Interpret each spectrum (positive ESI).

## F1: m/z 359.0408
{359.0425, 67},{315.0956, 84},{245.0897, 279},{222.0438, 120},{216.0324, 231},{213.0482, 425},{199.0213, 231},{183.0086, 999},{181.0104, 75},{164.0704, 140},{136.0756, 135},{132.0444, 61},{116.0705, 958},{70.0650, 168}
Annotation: Losses from the precursor: C6H8O6 to 183.0086. Small ions: 136.0756 C8H10NO+, 116.0705 C5H10NO2+, 70.0650 C4H8N+. Energy setting: 30.

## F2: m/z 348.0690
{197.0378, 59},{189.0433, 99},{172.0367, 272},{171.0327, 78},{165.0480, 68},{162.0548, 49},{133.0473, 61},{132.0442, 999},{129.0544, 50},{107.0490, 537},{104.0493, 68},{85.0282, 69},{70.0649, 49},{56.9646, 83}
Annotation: Formula candidates: C12H18N3O5S2+, score 0.09. Losses from the precursor: C6H8O6 to 172.0367. Small ions: 132.0442 C8H6NO+, 129.0544 C6H9O3+, 107.0490 C7H7O+, 104.0493 C7H6N+, 85.0282 C4H5O2+. Energy setting: 50.

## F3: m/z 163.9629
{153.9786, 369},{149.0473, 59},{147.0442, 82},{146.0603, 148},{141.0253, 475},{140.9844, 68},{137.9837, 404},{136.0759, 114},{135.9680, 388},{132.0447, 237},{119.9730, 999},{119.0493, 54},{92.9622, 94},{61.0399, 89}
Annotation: Losses from the precursor: CO to 135.9680, CO2 to 119.9730. Energy setting: 20.

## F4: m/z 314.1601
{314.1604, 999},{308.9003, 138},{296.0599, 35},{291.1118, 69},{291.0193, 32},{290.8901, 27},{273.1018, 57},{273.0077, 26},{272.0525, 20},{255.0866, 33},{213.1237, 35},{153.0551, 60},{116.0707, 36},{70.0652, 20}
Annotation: Losses from the precursor: C3H9N to 255.0866. Small ions: 153.0551 C8H9O3+, 116.0707 C5H10NO2+, 70.0652 C4H8N+. Energy setting: 15.

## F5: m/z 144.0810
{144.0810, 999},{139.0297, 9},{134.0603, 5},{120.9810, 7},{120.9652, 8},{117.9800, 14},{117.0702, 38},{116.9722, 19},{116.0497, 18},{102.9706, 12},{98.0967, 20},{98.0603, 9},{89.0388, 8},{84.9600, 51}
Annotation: Tentative composition C10H10N+. Energy setting: 20.

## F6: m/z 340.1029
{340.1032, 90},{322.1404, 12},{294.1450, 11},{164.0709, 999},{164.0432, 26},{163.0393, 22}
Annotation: C15H18NO8+; most likely C15H17NO8 as [M+H]+. No structure assigned. Confidence 0.74. Energy setting: 20.
Assigned peaks: 164.0709 C9H10NO2+ loss of C6H8O6; 340.1032 C15H18NO8+ precursor

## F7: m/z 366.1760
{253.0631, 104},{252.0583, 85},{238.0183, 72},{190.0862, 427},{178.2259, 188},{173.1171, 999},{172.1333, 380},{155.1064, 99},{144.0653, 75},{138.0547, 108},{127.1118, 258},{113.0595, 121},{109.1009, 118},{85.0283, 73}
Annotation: Tentative composition C15H28NO9+. Confidence 0.54. Energy setting: 30.
Assigned peaks: 85.0283 C4H5O2+; 109.1009 C8H13+; 113.0595 C6H9O2+; 127.1118 C8H15O+; 155.1064 C9H15O2+; 172.1333 C9H18NO2+ loss of C6H10O7; 173.1171 C9H17O3+ loss of C6H11NO6; 190.0862 C11H12NO2+ loss of C4H16O7

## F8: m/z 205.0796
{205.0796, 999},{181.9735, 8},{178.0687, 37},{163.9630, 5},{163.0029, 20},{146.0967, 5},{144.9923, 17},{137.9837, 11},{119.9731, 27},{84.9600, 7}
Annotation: Losses from the precursor: HCN to 178.0687. Small ions: 146.0967 C10H12N+. Energy setting: 20.

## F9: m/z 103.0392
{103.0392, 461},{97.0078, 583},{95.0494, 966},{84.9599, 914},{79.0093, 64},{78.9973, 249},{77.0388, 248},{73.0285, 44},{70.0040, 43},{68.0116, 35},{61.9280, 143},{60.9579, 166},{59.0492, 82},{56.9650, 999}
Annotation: The ion is C4H7O3+. Possibly formed in the source. Some main peaks are unassigned, so the spectrum may be mixed. Energy setting: 30.

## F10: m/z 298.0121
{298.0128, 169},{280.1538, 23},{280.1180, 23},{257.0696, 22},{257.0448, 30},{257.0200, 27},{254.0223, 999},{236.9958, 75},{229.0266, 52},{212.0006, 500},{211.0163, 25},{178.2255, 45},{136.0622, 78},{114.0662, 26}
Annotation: Losses from the precursor: CO2 to 254.0223. Energy setting: 10.

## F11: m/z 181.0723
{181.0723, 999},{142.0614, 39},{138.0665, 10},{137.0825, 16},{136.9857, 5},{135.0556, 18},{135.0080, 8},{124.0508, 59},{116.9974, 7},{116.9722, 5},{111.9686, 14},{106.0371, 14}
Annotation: Tentatively Theophylline, Cn1c(=O)c2[nH]cnc2n(C)c1=O (C7H8N4O2, [M+H]+). Confidence 0.70. Energy setting: 20.
Assigned peaks: 124.0508 C5H6N3O+ loss of C2H3NO; 137.0825 C6H9N4+ loss of CO2; 138.0665 C6H8N3O+ loss of HNCO; 142.0614 C5H8N3O2+ loss of C2HN; 181.0723 C7H9N4O2+ precursor
Chance of each structure for C7H8N4O2 [M+H]+: Theophylline, Cn1c(=O)c2[nH]cnc2n(C)c1=O: 70%; Paraxanthine, Cn1c(O)nc2ncn(C)c2c1=O: 9%; 1,9-dimethyl-3H-purine-2,6-dione, Cn1c(=O)[nH]c2c(ncn2C)c1=O: 4%; none of these: 17%

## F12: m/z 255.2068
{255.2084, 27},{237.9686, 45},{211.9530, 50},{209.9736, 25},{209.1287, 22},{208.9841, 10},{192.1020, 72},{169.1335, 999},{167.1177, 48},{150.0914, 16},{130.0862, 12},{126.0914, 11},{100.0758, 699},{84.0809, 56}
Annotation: Tentative composition C14H27N2O2+. Confidence 0.77. Energy setting: 25.
Assigned peaks: 84.0809 C5H10N+ loss of C9H17NO2; 100.0758 C5H10NO+ loss of C9H17NO; 167.1177 C9H15N2O+ loss of C5H12O; 169.1335 C9H17N2O+ loss of C5H10O; 255.2084 C14H27N2O2+ precursor

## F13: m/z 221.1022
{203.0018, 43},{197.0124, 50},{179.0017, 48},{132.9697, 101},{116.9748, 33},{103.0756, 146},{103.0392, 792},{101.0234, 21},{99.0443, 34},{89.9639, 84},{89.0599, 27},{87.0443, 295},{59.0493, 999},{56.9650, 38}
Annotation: C9H17O6+; most likely C9H16O6 as [M+H]+. No structure assigned. Confidence 0.85. Energy setting: 40.
Assigned peaks: 59.0493 C3H7O+ loss of C6H10O5; 87.0443 C4H7O2+ loss of C5H10O4; 103.0392 C4H7O3+ loss of C5H10O3; 103.0756 C5H11O2+ loss of C4H6O4

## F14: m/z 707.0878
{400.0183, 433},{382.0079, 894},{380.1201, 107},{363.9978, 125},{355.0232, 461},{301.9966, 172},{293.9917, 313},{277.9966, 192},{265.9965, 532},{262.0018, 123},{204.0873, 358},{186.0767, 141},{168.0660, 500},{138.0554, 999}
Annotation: Small ions: 168.0660 C8H10NO3+, 138.0554 C7H8NO2+. Energy setting: 25.

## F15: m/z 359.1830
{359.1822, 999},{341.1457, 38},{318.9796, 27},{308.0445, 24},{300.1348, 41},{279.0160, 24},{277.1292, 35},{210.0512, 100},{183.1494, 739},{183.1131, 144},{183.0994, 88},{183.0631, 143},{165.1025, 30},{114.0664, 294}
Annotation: Formula candidates: C17H23N6O3+, score 0.44. Small ions: 114.0664 C4H8N3O+. Energy setting: 20.

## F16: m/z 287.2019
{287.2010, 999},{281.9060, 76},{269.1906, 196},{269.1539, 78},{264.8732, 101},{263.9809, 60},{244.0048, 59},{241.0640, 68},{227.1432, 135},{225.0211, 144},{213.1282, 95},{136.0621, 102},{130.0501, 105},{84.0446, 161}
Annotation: The ion is C19H27O2+. This scan alone may not settle the call. Energy setting: 20.

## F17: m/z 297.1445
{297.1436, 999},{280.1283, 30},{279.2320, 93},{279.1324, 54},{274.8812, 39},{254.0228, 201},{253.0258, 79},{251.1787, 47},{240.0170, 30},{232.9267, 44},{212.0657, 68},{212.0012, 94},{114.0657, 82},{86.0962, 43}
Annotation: Small ions: 86.0962 C5H12N+. Energy setting: 10.

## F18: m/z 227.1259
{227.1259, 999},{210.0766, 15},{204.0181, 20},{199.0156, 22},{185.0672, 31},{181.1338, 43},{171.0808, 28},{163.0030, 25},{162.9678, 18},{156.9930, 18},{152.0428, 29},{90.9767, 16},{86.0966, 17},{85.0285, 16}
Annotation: Small ions: 86.0966 C5H12N+, 85.0285 C4H5O2+. Energy setting: 20.

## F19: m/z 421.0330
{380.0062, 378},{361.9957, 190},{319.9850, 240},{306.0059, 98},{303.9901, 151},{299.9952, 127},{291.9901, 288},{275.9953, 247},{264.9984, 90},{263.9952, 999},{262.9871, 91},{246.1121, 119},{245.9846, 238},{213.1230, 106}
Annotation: Likely metal adduct ion. Confidence 0.52. Energy setting: 20.

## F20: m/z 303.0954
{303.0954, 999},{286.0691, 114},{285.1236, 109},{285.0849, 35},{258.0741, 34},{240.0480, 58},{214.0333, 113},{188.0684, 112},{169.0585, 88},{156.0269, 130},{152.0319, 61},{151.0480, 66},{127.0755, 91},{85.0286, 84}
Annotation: C13H16N2NaO5+; most likely C13H16N2O5 as [M+Na]+. No structure assigned. This scan alone may not settle the call. Confidence 0.92. Energy setting: 20.
Assigned peaks: 85.0286 C4H5O2+; 127.0755 C7H11O2+ loss of C6H5N2NaO3; 151.0480 C5H8N2NaO2+ loss of C8H8O3; 152.0319 C5H7NNaO3+ loss of C8H9NO2; 156.0269 C4H7NNaO4+ loss of C9H9NO; 169.0585 C5H10N2NaO3+ loss of C8H6O2; 188.0684 C9H11NNaO2+ loss of C4H5NO3; 258.0741 C12H13NNaO4+ loss of CH3NO; 285.0849 C13H14N2NaO4+ loss of H2O; 286.0691 C13H13NNaO5+ loss of NH3; 303.0954 C13H16N2NaO5+ precursor
Chance of each structure for C13H16N2O5 [M+Na]+: beta-aspartyl-phenylalanine, NC(CC(=O)NC(Cc1ccccc1)C(=O)O)C(=O)O: 10%; Asp-Phe, NC(CC(=O)O)C(=O)NC(Cc1ccccc1)C(=O)O: 3%; none of these: 87%

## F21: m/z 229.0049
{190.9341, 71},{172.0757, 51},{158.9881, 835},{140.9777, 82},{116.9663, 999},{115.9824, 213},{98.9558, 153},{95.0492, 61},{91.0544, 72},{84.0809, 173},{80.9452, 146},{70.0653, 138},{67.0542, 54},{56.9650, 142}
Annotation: No annotation. Energy setting: 60.

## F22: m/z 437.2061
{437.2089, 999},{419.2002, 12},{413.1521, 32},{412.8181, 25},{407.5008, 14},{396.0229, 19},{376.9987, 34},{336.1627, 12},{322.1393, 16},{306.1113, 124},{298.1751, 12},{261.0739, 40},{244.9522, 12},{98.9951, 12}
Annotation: Tentative composition C17H33N4O7S+. This scan alone may not settle the call. Energy setting: 10.

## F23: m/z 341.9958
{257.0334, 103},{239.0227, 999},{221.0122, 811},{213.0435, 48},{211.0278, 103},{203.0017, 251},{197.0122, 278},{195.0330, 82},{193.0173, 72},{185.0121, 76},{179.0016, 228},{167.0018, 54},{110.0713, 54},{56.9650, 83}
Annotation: Formula candidates: C9H12NO9S2+, score 0.08. Small ions: 110.0713 C5H8N3+. Energy setting: 60.

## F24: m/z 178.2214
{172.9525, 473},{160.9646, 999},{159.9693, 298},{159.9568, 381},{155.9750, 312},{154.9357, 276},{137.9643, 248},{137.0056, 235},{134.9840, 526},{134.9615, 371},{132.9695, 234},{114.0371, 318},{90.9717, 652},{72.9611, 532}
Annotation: No annotation. Energy setting: 10.

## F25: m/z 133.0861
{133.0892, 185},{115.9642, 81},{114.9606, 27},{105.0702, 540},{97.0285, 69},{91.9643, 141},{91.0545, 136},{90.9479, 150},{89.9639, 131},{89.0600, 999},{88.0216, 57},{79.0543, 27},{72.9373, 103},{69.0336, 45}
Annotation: Tentative composition C6H13O3+. Possibly formed in the source. Energy setting: 15.

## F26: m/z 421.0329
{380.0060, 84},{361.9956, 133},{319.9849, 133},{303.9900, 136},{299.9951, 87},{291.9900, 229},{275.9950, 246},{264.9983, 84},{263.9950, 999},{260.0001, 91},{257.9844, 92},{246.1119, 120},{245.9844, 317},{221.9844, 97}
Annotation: Likely metal adduct ion. Confidence 0.52. Energy setting: 25.

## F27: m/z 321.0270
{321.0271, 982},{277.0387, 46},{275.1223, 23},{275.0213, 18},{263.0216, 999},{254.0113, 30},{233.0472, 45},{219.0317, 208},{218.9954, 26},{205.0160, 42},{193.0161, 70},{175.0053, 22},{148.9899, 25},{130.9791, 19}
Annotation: Probably not a sample metabolite as such: iron adduct ion, FeC10H17O8+. This scan alone may not settle the call. Confidence 0.84. Energy setting: 20.

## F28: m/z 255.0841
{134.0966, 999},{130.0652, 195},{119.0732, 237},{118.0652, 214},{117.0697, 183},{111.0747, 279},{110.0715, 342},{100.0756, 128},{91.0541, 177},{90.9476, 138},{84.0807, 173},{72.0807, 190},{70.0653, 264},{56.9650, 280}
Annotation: Small ions: 134.0966 C9H12N+, 130.0652 C9H8N+, 118.0652 C8H8N+, 117.0697 C9H9+, 110.0715 C5H8N3+, 100.0756 C5H10NO+, 91.0541 C7H7+, 84.0807 C5H10N+, 72.0807 C4H10N+, 70.0653 C4H8N+. Energy setting: 60.

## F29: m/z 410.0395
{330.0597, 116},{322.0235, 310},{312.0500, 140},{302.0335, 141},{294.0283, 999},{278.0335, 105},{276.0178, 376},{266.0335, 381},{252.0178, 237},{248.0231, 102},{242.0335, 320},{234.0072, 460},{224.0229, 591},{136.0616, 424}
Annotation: Likely metal adduct ion. Confidence 0.64. Energy setting: 30.

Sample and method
Organism listed for the study: Homo sapiens
Study: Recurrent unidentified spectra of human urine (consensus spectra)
